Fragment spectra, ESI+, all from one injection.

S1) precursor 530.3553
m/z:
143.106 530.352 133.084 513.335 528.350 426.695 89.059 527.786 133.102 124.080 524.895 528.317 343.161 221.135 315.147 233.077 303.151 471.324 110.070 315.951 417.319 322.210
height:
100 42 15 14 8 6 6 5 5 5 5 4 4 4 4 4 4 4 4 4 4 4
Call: Tentatively CCCCCC(=O)OCCOCCOCCOCCOCCOCCOCCOCCOCCO (C24H48O11, [M+NH4]+). This scan alone may not settle the call. Elutes at 256 s.
Peak assignments: m/z 530.352 precursor; m/z 343.161 C13H27O10+; m/z 143.106 C8H15O2+; m/z 133.102 C10H13+; m/z 89.059 C4H9O2+
Candidates for C24H48O11 [M+NH4]+, with the chance of each: CCCCCC(=O)OCCOCCOCCOCCOCCOCCOCCOCCOCCO, p=67%; none of these, p=33%

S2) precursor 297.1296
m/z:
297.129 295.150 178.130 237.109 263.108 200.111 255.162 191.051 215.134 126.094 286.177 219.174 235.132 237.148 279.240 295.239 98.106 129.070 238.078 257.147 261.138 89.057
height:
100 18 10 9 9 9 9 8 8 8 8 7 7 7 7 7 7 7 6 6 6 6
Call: Best ion formula, uncertain: C13H22NaO6+. This scan alone may not settle the call. Elutes at 257 s.

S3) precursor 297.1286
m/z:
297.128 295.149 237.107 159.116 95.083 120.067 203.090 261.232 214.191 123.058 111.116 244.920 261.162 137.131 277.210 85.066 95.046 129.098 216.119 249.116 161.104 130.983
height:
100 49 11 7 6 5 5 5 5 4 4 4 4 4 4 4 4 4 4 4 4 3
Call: Best ion formula, uncertain: C13H22NaO6+. This scan alone may not settle the call. Elutes at 258 s.

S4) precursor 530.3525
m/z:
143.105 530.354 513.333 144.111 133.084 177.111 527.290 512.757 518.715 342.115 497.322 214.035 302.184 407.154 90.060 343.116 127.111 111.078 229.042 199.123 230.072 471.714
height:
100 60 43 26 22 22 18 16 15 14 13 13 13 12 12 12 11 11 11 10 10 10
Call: Ion formula C24H52NO11+; adduct and structure open. This scan alone may not settle the call. Elutes at 258 s.

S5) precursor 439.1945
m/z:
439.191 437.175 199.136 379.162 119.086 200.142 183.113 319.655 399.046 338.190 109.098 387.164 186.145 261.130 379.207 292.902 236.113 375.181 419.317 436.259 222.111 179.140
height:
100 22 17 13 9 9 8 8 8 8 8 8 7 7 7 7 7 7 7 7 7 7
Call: Best ion formula, uncertain: C20H32NaO9+. This scan alone may not settle the call. Elutes at 258 s.

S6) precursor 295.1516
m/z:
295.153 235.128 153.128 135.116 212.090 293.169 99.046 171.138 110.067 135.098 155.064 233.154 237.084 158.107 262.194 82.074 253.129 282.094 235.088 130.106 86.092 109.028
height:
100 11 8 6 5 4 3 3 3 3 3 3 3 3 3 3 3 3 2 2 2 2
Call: Best ion formula, uncertain: C14H24NaO5+. Elutes at 259 s.

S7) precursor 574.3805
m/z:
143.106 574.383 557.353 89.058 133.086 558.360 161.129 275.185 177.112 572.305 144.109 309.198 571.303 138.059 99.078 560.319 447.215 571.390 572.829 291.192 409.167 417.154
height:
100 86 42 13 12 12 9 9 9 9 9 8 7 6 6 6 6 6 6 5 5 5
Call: Best ion formula, uncertain: C26H56NO12+. Elutes at 259 s.
Peak assignments: m/z 574.383 precursor; m/z 557.353 C26H53O12+; m/z 275.185 C14H27O5+; m/z 177.112 C8H17O4+; m/z 143.106 C8H15O2+; m/z 133.086 C6H13O3+

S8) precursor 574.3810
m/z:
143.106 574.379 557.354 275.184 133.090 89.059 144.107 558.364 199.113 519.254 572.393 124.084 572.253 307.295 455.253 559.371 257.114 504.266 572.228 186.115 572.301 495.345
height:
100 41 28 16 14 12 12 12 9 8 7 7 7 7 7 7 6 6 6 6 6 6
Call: Best ion formula, uncertain: C26H56NO12+. Elutes at 260 s.
Peak assignments: m/z 574.379 precursor; m/z 557.354 C26H53O12+; m/z 275.184 C14H27O5+; m/z 199.113 C14H15O+; m/z 143.106 C8H15O2+; m/z 89.059 C4H9O2+

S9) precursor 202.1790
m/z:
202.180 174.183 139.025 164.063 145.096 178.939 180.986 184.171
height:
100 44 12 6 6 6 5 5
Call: Best ion formula, uncertain: C11H24NO2+. This scan alone may not settle the call. Elutes at 261 s.

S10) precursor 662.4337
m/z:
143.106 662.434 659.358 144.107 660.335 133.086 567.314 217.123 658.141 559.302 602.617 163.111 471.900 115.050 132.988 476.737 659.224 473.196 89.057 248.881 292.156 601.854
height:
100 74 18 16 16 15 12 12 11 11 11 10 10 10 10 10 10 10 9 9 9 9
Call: Ion formula C30H64NO14+; adduct and structure open. This scan alone may not settle the call. Elutes at 263 s.
Peak assignments: m/z 662.434 precursor; m/z 163.111 C11H15O+; m/z 143.106 C8H15O2+; m/z 133.086 C6H13O3+

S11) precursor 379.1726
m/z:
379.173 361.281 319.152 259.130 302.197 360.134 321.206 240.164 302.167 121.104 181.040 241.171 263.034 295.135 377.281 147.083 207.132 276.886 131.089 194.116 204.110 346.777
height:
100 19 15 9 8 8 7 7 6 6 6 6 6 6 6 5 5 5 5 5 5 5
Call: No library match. No formula scored well. Mass differences fit C2H4O2 to 319.152. Elutes at 270 s.

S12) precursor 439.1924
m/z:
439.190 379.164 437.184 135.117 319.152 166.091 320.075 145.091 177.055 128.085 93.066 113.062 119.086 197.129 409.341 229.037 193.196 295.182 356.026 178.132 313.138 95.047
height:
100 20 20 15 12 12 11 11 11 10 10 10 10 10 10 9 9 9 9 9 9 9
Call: Best ion formula, uncertain: C20H32NaO9+. This scan alone may not settle the call. Elutes at 272 s.

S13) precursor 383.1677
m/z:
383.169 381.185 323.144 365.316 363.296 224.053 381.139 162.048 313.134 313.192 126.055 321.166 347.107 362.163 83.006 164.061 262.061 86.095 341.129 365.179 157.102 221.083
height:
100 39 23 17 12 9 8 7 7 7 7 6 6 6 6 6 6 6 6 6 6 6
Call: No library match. No formula scored well. Low-mass fragments fit 157.102 C12H13+. Elutes at 274 s.

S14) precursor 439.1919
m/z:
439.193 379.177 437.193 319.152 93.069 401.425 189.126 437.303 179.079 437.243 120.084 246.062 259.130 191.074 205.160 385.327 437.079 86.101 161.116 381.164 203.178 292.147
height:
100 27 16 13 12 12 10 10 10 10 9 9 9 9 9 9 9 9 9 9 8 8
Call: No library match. No formula scored well. Mass differences fit C6H12O6 to 259.130. Elutes at 274 s.

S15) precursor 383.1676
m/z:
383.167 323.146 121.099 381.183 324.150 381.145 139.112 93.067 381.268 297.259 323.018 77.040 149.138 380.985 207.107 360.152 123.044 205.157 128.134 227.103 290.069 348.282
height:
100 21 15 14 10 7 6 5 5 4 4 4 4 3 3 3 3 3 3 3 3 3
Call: Best ion formula, uncertain: C17H28NaO8+. Elutes at 275 s.

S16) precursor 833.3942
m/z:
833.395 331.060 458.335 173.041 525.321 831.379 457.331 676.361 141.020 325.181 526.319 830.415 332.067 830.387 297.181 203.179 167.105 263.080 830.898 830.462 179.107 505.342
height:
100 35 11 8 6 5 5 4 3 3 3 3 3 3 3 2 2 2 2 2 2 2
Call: Best ion formula, uncertain: C41H62NaO16+. Elutes at 275 s.
Peak assignments: m/z 833.395 precursor; m/z 525.321 C32H45O6+; m/z 457.331 C29H45O4+; m/z 331.060 C20H11O5+; m/z 325.181 C21H25O3+; m/z 297.181 C18H26NaO2+; m/z 203.179 C15H23+; m/z 179.107 C11H15O2+; m/z 173.041 C5H10NaO5+; m/z 167.105 C8H16NaO2+

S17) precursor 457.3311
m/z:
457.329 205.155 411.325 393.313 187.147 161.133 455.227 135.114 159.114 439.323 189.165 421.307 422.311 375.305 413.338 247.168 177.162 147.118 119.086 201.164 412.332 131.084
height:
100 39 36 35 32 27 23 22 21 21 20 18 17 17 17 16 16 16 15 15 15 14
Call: Ion formula C29H45O4+; adduct and structure open. Possibly formed in the source. Elutes at 275 s.

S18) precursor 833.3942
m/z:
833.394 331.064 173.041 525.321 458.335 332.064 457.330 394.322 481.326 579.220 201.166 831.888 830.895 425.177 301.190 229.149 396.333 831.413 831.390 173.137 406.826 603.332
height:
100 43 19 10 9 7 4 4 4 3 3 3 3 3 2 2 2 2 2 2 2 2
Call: Best ion formula, uncertain: C41H62NaO16+. Elutes at 276 s.
Peak assignments: m/z 525.321 C32H45O6+; m/z 481.326 C29H46NaO4+; m/z 458.335 C27H47NaO4+•; m/z 173.041 C5H10NaO5+

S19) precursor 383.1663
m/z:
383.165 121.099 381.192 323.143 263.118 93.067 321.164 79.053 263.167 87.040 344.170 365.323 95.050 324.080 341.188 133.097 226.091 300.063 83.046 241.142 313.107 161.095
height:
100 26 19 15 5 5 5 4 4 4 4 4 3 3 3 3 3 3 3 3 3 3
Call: Best ion formula, uncertain: C17H28NaO8+. This scan alone may not settle the call. Elutes at 276 s.

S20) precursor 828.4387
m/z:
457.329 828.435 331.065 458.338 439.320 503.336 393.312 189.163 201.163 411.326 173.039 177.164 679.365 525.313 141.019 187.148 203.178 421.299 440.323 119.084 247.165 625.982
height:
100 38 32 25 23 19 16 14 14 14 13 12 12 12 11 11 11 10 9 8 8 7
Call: Likely formula C41H62O16 ([M+NH4]+, ion C41H66NO16+). Elutes at 276 s.
Peak assignments: m/z 828.435 precursor; m/z 679.365 C36H55O12+; m/z 503.336 C30H47O6+; m/z 458.338 C29H46O4+•; m/z 457.329 C29H45O4+; m/z 439.320 C29H43O3+; m/z 421.299 C28H39NO2+•; m/z 411.326 C28H43O2+; m/z 393.312 C28H41O+; m/z 331.065 C13H15O10+; m/z 203.178 C15H23+; m/z 201.163 C15H21+; m/z 189.163 C14H21+; m/z 187.148 C14H19+; m/z 177.164 C13H21+; m/z 119.084 C9H11+
Candidates for C41H62O16 [M+NH4]+, with the chance of each: CC1(C)CCC2(C(=O)O)CCC3(C)C(=CCC4C5(C)CC(O)C(OC6OC(C(=O)O)C(O)C(O)C6OC6OCC(O)C(O)C6O)C(C)(C(=O)O)C5CCC43C)C2C1 (in silico), p=11%; CC1(C)CCC2(C(=O)O)CCC3(C)C(=CCC4C5(C)CC(O)C(OC6OC(C(=O)O)C(OC7OCC(O)C(O)C7O)C(O)C6O)C(C)(C(=O)O)C5CCC43C)C2C1 (in silico), p=4%; none of these, p=85%

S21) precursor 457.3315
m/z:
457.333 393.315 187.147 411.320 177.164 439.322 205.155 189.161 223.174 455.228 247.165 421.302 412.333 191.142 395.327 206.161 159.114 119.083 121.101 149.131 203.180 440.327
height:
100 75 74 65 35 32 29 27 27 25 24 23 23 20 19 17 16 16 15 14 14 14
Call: Ion formula C29H45O4+; adduct and structure open. Possibly formed in the source. Elutes at 276 s.

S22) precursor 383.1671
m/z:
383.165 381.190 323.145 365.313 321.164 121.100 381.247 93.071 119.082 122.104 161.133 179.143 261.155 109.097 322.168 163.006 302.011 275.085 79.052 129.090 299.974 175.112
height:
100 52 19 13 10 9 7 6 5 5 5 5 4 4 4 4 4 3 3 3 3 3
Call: Best ion formula, uncertain: C17H28NaO8+. Elutes at 277 s.

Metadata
Sample origin: Homo sapiens
Acquired on: maXis
Study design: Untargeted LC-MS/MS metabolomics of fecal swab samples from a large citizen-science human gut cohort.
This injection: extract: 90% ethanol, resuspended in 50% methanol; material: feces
Title: AmericanGut3K dataset
Keywords: Fecal
